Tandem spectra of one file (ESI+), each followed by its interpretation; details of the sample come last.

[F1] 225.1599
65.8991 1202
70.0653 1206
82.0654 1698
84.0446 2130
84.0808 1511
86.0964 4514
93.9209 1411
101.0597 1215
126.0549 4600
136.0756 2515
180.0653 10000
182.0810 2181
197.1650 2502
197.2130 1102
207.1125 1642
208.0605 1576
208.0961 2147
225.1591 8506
Tentative composition C12H21N2O2+. Another ion of the same compound would help confirm this. RT 0.6 min.

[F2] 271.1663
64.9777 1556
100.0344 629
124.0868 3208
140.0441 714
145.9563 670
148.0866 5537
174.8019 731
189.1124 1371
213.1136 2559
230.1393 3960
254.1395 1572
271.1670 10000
Tentative composition C14H19N6+. RT 11.8 min.
Assigned peaks: 124.0868 C6H10N3+; 148.0866 C8H10N3+; 189.1124 C10H13N4+ (loss of C4H6N2); 213.1136 C12H13N4+ (loss of C2H6N2); 230.1393 C12H16N5+ (loss of C2H3N); 254.1395 C14H16N5+ (loss of NH3); 271.1670 C14H19N6+ (precursor)

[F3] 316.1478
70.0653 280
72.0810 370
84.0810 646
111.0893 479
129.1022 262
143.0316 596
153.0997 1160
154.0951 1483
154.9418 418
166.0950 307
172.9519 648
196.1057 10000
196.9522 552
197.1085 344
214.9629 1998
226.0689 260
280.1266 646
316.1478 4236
Precursor loses C6H10O5 to 154.0951. By mass alone: 84.0810 C5H10N+. No confident formula. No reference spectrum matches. RT 0.3 min.

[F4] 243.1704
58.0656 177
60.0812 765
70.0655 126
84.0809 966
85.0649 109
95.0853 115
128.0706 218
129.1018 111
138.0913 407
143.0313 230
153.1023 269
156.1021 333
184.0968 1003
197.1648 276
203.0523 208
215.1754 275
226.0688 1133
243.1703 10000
Tentative composition C12H23N2O3+. RT 0.3 min.
Assigned peaks: 58.0656 C3H8N+; 60.0812 C3H10N+; 70.0655 C4H8N+; 84.0809 C5H10N+; 85.0649 C5H9O+; 95.0853 C7H11+; 128.0706 C6H10NO2+; 129.1018 C6H13N2O+; 138.0913 C8H12NO+; 153.1023 C8H13N2O+ (loss of C4H10O2); 156.1021 C8H14NO2+ (loss of C4H9NO); 184.0968 C9H14NO3+ (loss of C3H9N); 197.1648 C11H21N2O+ (loss of CH2O2); 215.1754 C11H23N2O2+ (loss of CO); 243.1703 C12H23N2O3+ (precursor)

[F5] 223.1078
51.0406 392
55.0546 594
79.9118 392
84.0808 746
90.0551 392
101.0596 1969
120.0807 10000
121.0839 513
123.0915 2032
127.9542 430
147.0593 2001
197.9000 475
Ion C11H15N2O3+, likely [M+H]+ of C11H14N2O3; structure open. Likely class: Carboxylic acids and derivatives. RT 0.6 min.
Assigned peaks: 55.0546 C4H7+; 84.0808 C5H10N+; 101.0596 C5H9O2+; 120.0807 C8H10N+; 123.0915 C7H11N2+
Chance of each structure for C11H14N2O3 [M+H]+: Glycyl-phenylalanine, NCC(=O)NC(Cc1ccccc1)C(=O)O 0.14; none of these 0.86

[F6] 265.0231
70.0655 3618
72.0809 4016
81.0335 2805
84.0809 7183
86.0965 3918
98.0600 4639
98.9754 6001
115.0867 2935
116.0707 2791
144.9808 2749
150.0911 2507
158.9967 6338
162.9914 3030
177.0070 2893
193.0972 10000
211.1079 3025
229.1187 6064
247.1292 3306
By mass alone: 116.0707 C5H10NO2+, 84.0809 C5H10N+, 81.0335 C5H5O+, 70.0655 C4H8N+. Possible markers: 84.0809 (lysine or pipecolate immonium), 70.0655 (proline immonium). No confident formula. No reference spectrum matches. RT 0.3 min.

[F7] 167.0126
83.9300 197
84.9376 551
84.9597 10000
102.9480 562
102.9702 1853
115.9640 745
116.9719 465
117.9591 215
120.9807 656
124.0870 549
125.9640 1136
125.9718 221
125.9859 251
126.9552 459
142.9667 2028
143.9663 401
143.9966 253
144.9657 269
Likely inorganic or metal-containing ion. RT 7.3 min.

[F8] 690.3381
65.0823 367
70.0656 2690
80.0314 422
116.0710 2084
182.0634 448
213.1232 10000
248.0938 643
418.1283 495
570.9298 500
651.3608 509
Ion C30H52N5O11S+, likely [M+H]+ of C30H51N5O11S; structure open. RT 3.2 min.
Assigned peaks: 70.0656 C4H8N+; 116.0710 C5H10NO2+; 182.0634 C9H12NOS+; 213.1232 C10H17N2O3+; 418.1283 C16H24N3O8S+
Chance of each structure for C30H51N5O11S [M+H]+: CSCCC(NCC(=O)C(O)C(O)C(O)CO)C(=O)NC(C)C(=O)NC(CC(C)C)C(=O)N1CCCC1C(=O)N1CCCC1C(=O)O (in silico) 0.20; none of these 0.80

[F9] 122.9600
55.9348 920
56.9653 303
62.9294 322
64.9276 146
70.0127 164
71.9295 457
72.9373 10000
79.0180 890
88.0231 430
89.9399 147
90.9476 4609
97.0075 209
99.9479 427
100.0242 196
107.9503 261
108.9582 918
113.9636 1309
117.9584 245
Likely inorganic or metal-containing ion. RT 12.0 min.

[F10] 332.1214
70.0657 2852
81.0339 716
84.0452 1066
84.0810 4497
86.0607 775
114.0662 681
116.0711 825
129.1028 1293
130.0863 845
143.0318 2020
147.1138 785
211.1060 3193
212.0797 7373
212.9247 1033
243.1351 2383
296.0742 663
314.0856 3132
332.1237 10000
By mass alone: 130.0863 C6H12NO2+, 129.1028 C6H13N2O+, 116.0711 C5H10NO2+, 86.0607 C4H8NO+, 84.0810 C5H10N+, 84.0452 C4H6NO+, 81.0339 C5H5O+, 70.0657 C4H8N+. Possible markers: 84.0810 (lysine or pipecolate immonium), 70.0657 (proline immonium). No confident formula. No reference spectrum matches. RT 0.3 min.

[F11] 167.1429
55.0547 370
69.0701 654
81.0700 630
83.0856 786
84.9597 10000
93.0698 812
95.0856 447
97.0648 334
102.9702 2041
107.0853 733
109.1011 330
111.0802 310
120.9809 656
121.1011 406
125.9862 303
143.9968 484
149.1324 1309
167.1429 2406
The ion is C11H19O+. Some main peaks are unassigned, so the spectrum may be mixed. RT 4.4 min.

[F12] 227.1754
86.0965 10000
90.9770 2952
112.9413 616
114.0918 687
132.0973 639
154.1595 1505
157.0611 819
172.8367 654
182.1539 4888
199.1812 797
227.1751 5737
Ion C12H23N2O2+, likely [M+H]+ of C12H22N2O2; structure open. Likely class: Carboxylic acids and derivatives. RT 3.5 min.
Assigned peaks: 86.0965 C5H12N+; 114.0918 C6H12NO+; 154.1595 C10H20N+ (loss of C2H3NO2); 182.1539 C11H20NO+ (loss of CH3NO); 199.1812 C11H23N2O+ (loss of CO); 227.1751 C12H23N2O2+ (precursor)
Chance of each structure for C12H22N2O2 [M+H]+: Cyclo(L-leucyl-leucyl), CC(C)CC1NC(=O)C(CC(C)C)NC1=O 0.44; Cyclo-(Leu-Ile), CCC(C)C1N=C(O)C(CC(C)C)N=C1O 0.10; cyclo(L-isoleucyl-isoleucyl), CCC(C)C1NC(=O)C(C(C)CC)NC1=O 0.06; none of these 0.40

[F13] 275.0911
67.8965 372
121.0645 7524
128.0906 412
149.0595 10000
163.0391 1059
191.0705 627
Tentatively 5'-Hydroxy-O-desmethylangolensin, CC(C(=O)c1cc(O)c(O)cc1O)c1ccc(O)cc1 or a related isomer (C15H14O5, [M+H]+). Likely class: Stilbenes. RT 4.1 min.
Assigned peaks: 121.0645 C8H9O+; 149.0595 C9H9O2+; 163.0391 C9H7O3+; 191.0705 C11H11O3+ (loss of C4H4O2)
Chance of each structure for C15H14O5 [M+H]+: 6'-Hydroxy-O-desmethylangolensin, CC(C(=O)c1c(O)cc(O)cc1O)c1ccc(O)cc1 0.27; 3'-Hydroxy-O-desmethylangolensin, CC(C(=O)c1ccc(O)c(O)c1O)c1ccc(O)cc1 0.17; 5'-Hydroxy-O-desmethylangolensin, CC(C(=O)c1cc(O)c(O)cc1O)c1ccc(O)cc1 0.14; 2,5-dihydroxy-4-[1-(4-hydroxyphenyl)ethyl]benzoic acid, CC(c1ccc(O)cc1)c1cc(O)c(C(=O)O)cc1O 0.04; none of these 0.38

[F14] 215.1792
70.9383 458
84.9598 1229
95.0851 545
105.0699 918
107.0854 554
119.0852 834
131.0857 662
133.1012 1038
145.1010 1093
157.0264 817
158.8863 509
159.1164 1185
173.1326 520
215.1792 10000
The ion is C16H23+. RT 5.2 min.
Assigned peaks: 95.0851 C7H11+; 105.0699 C8H9+; 107.0854 C8H11+; 119.0852 C9H11+ (loss of C7H12); 131.0857 C10H11+ (loss of C6H12); 133.1012 C10H13+ (loss of C6H10); 145.1010 C11H13+ (loss of C5H10); 159.1164 C12H15+ (loss of C4H8); 173.1326 C13H17+ (loss of C3H6); 215.1792 C16H23+ (precursor)

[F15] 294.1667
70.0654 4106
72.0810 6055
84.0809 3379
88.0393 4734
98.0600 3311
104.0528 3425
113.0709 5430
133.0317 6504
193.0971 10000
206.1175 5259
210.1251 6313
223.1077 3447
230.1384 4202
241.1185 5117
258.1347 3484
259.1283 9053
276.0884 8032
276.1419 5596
By mass alone: 113.0709 C5H9N2O+, 88.0393 C3H6NO2+, 84.0809 C5H10N+, 72.0810 C4H10N+, 70.0654 C4H8N+. Possible markers: 84.0809 (lysine or pipecolate immonium), 70.0654 (proline immonium). No confident formula. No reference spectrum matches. RT 0.3 min.

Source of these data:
Species: Rattus norvegicus
MS platform: Q Exactive
Extract: 50% MeOH
Setting: site MI
Material: cecum
Method: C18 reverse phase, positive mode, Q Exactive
Study: CMI - SEED - Cecum Metabolomics
